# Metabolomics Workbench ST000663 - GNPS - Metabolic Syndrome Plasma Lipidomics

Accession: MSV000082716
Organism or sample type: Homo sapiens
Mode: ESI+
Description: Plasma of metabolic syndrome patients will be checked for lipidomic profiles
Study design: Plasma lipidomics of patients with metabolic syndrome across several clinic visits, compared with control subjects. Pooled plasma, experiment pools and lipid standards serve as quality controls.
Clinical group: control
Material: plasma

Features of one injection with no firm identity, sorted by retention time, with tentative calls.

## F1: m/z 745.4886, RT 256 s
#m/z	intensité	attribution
163.1120	5	C11H15O+
219.1749	100	C15H23O+
728.4651	15	C44H62N3O6+ (NH3 lost)
745.4914	76	C44H65N4O6+ (precursor)
What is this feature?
[M+NH4]+ of C44H61N3O6; best candidate, uncertain: CC(C)(C)c1cc(Cn2c(=O)n(Cc3cc(C(C)(C)C)c(O)c(C(C)(C)C)c3)c(=O)n(Cc3cc(C(C)(C)C)c(O)c(C(C)(C)C)c3)c2=O)ccc1O. Class: Benzene and substituted derivatives.
Chance of each structure for C44H61N3O6 [M+NH4]+: CC(C)(C)c1cc(Cn2c(=O)n(Cc3cc(C(C)(C)C)c(O)c(C(C)(C)C)c3)c(=O)n(Cc3cc(C(C)(C)C)c(O)c(C(C)(C)C)c3)c2=O)ccc1O: 67%; something else: 33%

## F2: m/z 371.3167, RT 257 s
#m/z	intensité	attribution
57.0727	10
71.0863	12	C5H11+
101.0622	30
111.0441	22	C6H7O2+
129.0549	100	C6H9O3+
147.0655	32	C6H11O4+
241.1838	25
259.1896	28	C14H27O4+
268.2686	10
371.3160	73	C22H43O4+ (precursor)
Best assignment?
Tentative composition C22H43O4+. This scan alone may not settle the call.

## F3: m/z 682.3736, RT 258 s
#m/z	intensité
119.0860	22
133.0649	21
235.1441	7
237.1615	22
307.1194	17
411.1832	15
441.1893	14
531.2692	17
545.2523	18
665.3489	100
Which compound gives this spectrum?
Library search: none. No formula scored well. Precursor loses NH3 to 665.3489. Low-mass fragments fit 119.0860 C9H11+.

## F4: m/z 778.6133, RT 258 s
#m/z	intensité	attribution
129.0548	16	C6H9O3+
149.0218	12
371.0977	12
371.3158	100	C22H43O4+
388.3437	15	C22H46NO4+
391.2834	57	C24H39O4+
593.5235	15
718.3760	23
743.4775	19
778.6127	15	C46H84NO8+ (precursor)
Annotation?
Tentative composition C46H84NO8+. This ion alone may not settle the call.

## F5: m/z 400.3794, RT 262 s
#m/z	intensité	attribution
88.1131	6	C5H14N+
98.0964	4	C6H12N+
116.1085	13
199.0722	2
299.1605	1
300.1631	4
325.3109	16	C21H41O2+ (C3H9NO lost)
355.2092	1
383.2575	2
400.3801	100	C24H50NO3+ (precursor)
Which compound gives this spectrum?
Likely formula C24H49NO3 ([M+H]+, ion C24H50NO3+). This scan alone may not settle the call.

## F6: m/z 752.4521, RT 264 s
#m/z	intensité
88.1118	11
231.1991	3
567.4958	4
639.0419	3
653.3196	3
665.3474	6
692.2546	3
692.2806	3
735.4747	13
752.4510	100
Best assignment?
Tentative composition C40H67NO10P+. This scan alone may not settle the call.

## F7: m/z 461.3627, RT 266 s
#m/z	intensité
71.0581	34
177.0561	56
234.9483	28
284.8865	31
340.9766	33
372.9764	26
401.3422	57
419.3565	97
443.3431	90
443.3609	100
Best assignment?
Tentative composition C29H49O4+. This scan alone may not settle the call.

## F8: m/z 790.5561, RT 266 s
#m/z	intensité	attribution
184.0733	27	C5H15NO4P+
400.3773	21	C24H50NO3+
605.5089	3	C38H70O3P+
650.4360	2	C33H65NO9P+
730.3809	2
754.5392	3	C42H77NO8P+ (2 H2O lost)
756.5554	24
772.5545	26	C42H79NO9P+ (H2O lost)
775.4808	2
790.5569	100	C42H81NO10P+ (precursor)
Best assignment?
Tentative composition C42H81NO10P+.

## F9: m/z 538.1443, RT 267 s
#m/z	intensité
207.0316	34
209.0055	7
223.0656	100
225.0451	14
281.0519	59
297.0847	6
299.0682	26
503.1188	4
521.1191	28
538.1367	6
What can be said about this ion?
Reads as siloxane background ion.

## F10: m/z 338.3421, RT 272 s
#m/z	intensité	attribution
55.0566	3
69.0720	5
83.0874	4
97.1020	4	C7H13+
121.1015	3	C9H13+
135.1174	4	C10H15+
149.1324	3	C11H17+
303.3050	11	C22H39+ (H2O + NH3 lost)
321.3160	19	C22H41O+ (NH3 lost)
338.3421	100	C22H44NO+ (precursor)
Identity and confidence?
Tentatively the lipid FA 22:1 amide (C22H43NO, [M+H]+).

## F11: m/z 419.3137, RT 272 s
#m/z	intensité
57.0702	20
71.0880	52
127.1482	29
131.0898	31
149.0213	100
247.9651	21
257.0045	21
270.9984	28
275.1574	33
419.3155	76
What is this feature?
Tentative composition C26H43O4+.

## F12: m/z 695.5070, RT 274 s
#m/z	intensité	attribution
59.0632	1
338.3432	4	C22H44NO+
512.4424	14	C32H59NNaO2+
512.4693	3
579.5455	2
580.5356	31
635.3953	2
636.4393	31	C34H64NNaO6P+ (C3H9N lost)
693.2638	1
695.5111	100	C37H73N2NaO6P+ (precursor)
What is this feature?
The ion is C37H73N2NaO6P+. Class: Sphingolipids.

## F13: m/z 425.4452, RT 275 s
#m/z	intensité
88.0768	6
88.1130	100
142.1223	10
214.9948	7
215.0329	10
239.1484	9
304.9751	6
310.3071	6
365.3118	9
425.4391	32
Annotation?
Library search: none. Ranked ion formulas (unconfirmed): C27H57N2O+ 0.24. Low-mass fragments fit 88.1130 C5H14N+, 88.0768 C4H10NO+.

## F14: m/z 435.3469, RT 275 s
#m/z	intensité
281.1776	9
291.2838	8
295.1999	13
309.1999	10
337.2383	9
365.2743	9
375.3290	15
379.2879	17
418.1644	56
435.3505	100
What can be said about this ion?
Tentative composition C27H47O4+. This scan alone may not settle the call.

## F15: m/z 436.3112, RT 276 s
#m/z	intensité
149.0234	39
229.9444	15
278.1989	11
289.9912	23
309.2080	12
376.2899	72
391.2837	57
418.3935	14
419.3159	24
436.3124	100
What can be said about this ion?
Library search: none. No formula scored well. Precursor loses C2H4O2 to 376.2899.

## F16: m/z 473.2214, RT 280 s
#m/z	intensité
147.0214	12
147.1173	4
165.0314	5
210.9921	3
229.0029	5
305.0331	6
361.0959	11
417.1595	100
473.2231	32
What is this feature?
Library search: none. Ranked ion formulas (unconfirmed): C23H39O6P2+ 0.28. Precursor loses C4H8 to 417.1595.

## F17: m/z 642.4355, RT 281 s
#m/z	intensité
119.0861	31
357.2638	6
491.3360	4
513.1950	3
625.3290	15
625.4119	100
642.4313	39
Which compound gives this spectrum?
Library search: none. No formula scored well. Precursor loses NH3 to 625.4119. Low-mass fragments fit 119.0861 C9H11+.

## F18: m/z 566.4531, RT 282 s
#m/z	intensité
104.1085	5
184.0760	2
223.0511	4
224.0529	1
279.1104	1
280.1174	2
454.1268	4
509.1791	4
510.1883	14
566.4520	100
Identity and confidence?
Tentative composition C30H65NO6P+.

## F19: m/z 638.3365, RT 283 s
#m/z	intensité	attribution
223.0528	7	C11H12O3P+
271.2067	7	C19H27O+
279.1154	9	C15H20O3P+
335.1778	12
397.0606	3
453.1229	14	C21H27O7P2+
509.1840	35	C25H35O7P2+
565.2466	35	C29H43O7P2+ (C4H11N lost)
621.3077	100	C33H51O7P2+ (NH3 lost)
638.3334	12	C33H54NO7P2+ (precursor)
What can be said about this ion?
Tentative composition C33H54NO7P2+.
Chance of each structure for C33H50O7P2 [M+NH4]+: CC(C)(C)c1ccc(OP2OCC3(CO2)COP(=O)(Oc2ccc(C(C)(C)C)cc2C(C)(C)C)OC3)c(C(C)(C)C)c1: 39%; something else: 61%

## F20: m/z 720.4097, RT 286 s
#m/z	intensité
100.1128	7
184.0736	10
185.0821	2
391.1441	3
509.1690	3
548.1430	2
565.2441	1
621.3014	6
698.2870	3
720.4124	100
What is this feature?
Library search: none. Ranked ion formulas (unconfirmed): C35H63NO12P+ 0.09. Low-mass fragments fit 100.1128 C6H14N+.

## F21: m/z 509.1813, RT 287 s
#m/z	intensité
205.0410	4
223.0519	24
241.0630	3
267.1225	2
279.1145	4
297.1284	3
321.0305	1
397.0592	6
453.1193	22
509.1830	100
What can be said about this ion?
Reads as metal adduct ion.

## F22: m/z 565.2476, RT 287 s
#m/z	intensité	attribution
215.1424	3
223.0508	19
241.0603	3
271.2043	5	C19H27O+
279.1135	12
335.1749	7	C12H33O6P2+
397.0588	5	C17H19O7P2+
453.1206	23	C21H27O7P2+
509.1826	82	C25H35O7P2+ (C4H8 lost)
565.2473	100	C29H43O7P2+ (precursor)
What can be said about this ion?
Tentative composition C29H43O7P2+.

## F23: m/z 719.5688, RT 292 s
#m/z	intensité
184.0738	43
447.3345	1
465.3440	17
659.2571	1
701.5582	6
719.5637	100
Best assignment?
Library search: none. Ranked ion formulas (unconfirmed): C39H80N2O7P+ 0.48. Precursor loses H2O to 701.5582.

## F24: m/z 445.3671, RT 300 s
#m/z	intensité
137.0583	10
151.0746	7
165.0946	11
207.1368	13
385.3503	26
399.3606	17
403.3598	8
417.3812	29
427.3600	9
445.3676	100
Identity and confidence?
The ion is C29H49O3+. This scan alone may not settle the call.

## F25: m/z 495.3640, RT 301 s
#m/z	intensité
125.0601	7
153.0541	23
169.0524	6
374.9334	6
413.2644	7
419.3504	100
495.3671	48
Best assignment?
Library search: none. Ranked ion formulas (unconfirmed): C24H51N2O8+ 0.33.

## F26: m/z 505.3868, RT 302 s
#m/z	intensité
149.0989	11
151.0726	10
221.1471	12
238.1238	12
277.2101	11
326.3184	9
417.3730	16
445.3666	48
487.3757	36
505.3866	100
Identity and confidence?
Tentative composition C31H53O5+. This scan alone may not settle the call.

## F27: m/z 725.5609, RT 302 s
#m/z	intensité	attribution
184.0732	48	C5H15NO4P+
335.1222	2
335.2119	1
684.2282	2
684.2510	11
723.2322	2
725.5577	100	C41H78N2O6P+ (precursor)
Identity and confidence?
Probably SM 36:4;O2, C41H77N2O6P, as [M+H]+.

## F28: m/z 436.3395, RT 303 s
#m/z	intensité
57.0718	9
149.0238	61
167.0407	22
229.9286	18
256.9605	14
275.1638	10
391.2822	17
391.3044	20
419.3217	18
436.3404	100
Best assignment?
The ion is C26H46NO4+. This scan alone may not settle the call.

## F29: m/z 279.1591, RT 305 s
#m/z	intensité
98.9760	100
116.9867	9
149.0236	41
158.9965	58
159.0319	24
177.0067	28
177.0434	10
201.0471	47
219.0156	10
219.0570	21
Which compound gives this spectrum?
Likely calcium adduct ion: CaC10H27N2O4+.

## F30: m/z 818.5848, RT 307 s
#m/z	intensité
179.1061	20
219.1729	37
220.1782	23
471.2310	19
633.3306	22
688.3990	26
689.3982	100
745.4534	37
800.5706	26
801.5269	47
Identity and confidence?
Tentative composition C44H85NO10P+. This scan alone may not settle the call.

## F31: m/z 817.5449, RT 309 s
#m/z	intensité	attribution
163.1117	7	C11H15O+
219.1743	20	C15H23O+
470.2307	8
526.2903	9	C29H40N3O6+
576.2704	12	C32H38N3O7+
632.3353	25	C36H46N3O7+
688.3936	68	C40H54N3O7+
744.4614	22	C44H62N3O7+ (C4H11N lost)
800.5244	14	C48H70N3O7+ (NH3 lost)
817.5486	100	C48H73N4O7+ (precursor)
Best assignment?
Tentative composition C48H73N4O7+. This scan alone may not settle the call.

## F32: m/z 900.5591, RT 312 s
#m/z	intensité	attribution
623.5023	100
883.5325	15	C47H80O13P+ (NH3 lost)
900.5704	30	C47H83NO13P+ (precursor)
Identity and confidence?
Likely formula C47H79O13P ([M+NH4]+, ion C47H83NO13P+).

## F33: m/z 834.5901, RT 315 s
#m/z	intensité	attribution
184.0732	4
236.2375	14	C16H30N+
264.2687	10	C18H34N+
474.4662	11	C32H60NO+
492.4772	73	C32H62NO2+
510.4875	14	C32H64NO3+
649.5233	3
654.5370	6
816.5822	95	C44H82NO12+ (H2O lost)
834.5906	100	C44H84NO13+ (precursor)
Which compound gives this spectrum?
Tentatively the lipid Hex2Cer 32:1;O2 (C44H83NO13, [M+H]+).

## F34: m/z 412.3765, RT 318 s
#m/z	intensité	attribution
149.0302	2
156.1383	10	C9H18NO+
297.2787	21	C19H37O2+
377.1994	1
412.3799	100	C25H50NO3+ (precursor)
Identity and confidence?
Tentative composition C25H50NO3+. This scan alone may not settle the call.
